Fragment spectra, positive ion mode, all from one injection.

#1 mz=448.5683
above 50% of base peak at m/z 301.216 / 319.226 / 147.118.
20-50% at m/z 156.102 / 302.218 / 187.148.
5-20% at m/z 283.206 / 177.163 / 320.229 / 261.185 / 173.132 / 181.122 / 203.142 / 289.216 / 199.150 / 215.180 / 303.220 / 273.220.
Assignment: Low-mass fragments fit 156.102 C8H14NO2+, 147.118 C11H15+. Formula: undetermined. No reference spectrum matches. RT = 698 s

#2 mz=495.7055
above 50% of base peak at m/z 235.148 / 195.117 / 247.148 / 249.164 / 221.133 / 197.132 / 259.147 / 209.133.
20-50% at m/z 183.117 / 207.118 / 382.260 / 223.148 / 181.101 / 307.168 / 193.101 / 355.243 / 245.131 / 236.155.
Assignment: Formula: undetermined. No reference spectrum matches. RT = 734 s

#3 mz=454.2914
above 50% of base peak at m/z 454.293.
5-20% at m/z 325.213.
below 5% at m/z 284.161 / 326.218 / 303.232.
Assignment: [M+Na]+ of C26H41NO4; probably Pellasoren A, CCC=C(OC)C(=O)NC(C)C=C(C)C=C(C)C=CCC(C)C1OC(=O)C(C)CC1C or a near isomer. A better scan would help confirm this. RT = 788 s.
Chance of each structure for C26H41NO4 [M+Na]+: Pellasoren A, CCC=C(OC)C(=O)NC(C)C=C(C)C=C(C)C=CCC(C)C1OC(=O)C(C)CC1C, p=27%; CC(=O)C1CCC2C3CCC4CC(O)C(N5CCOC(C)C5)CC4(C)C3C(=O)CC12C, p=8%; not listed, p=65%
Annotated peaks: m/z 284.161 C16H23NNaO2+ (C10H18O2 lost); m/z 325.213 C20H30NaO2+ (C6H11NO2 lost); m/z 454.293 C26H41NNaO4+ precursor

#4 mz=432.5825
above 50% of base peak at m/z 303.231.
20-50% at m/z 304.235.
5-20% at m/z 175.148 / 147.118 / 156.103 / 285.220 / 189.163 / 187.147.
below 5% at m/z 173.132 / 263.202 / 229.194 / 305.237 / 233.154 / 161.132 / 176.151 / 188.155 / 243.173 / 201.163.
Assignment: Low-mass fragments fit 156.103 C8H14NO2+, 147.118 C11H15+. Formula: undetermined. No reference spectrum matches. RT = 820 s

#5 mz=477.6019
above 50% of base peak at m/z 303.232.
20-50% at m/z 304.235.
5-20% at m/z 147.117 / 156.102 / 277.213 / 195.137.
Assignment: Low-mass fragments fit 156.102 C8H14NO2+, 147.117 C11H15+. Formula: undetermined. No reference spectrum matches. RT = 791 s

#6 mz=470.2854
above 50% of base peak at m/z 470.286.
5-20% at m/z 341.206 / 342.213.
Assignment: Tentative composition C21H45NO8P+. This ion alone may not settle the call. RT = 695 s

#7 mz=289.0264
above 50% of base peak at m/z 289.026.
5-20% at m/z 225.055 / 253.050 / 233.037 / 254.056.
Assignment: C15H10ClO4+; most likely C15H9ClO4 as [M+H]+. No structure assigned. RT = 409 s.
Chance of each structure for C15H9ClO4 [M+H]+: 3-(2-chlorophenyl)-5,7-dihydroxychromen-4-one, O=c1c(-c2ccccc2Cl)coc2cc(O)cc(O)c12, p=12%; [4-(7-hydroxy-4-oxochromen-3-yl)phenyl] hypochlorite, O=c1c(-c2ccc(OCl)cc2)coc2cc(O)ccc12, p=7%; 3-(4-chlorophenyl)-6,8-dihydroxychromen-4-one, O=c1c(-c2ccc(Cl)cc2)coc2c(O)cc(O)cc12, p=6%; 5-chloro-7-hydroxy-3-(4-hydroxyphenyl)chromen-4-one, O=c1c(-c2ccc(O)cc2)coc2cc(O)cc(Cl)c12, p=5%; not listed, p=70%
Annotated peaks: m/z 225.055 C14H9O3+ (CHClO lost); m/z 233.037 C13H10ClO2+ (C2O2 lost); m/z 253.050 C15H9O4+ (HCl lost); m/z 254.056 C15H10O4+•; m/z 289.026 C15H10ClO4+ precursor

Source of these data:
Source: Sorangium cellulosum
MS platform: maXis 4G
Study design: Method development for SPL-MS2, a data acquisition approach for LC-MS2 of myxobacterial extracts, compared with standard auto-MS2. Two Sorangium cellulosum strains were grown in several media, and extracts pooled from three biological replicates were measured in technical triplicate, together with medium blanks.
Extract: culture extract
Strain: So ce38
Method: SPL-MS2
Medium: A medium
Study: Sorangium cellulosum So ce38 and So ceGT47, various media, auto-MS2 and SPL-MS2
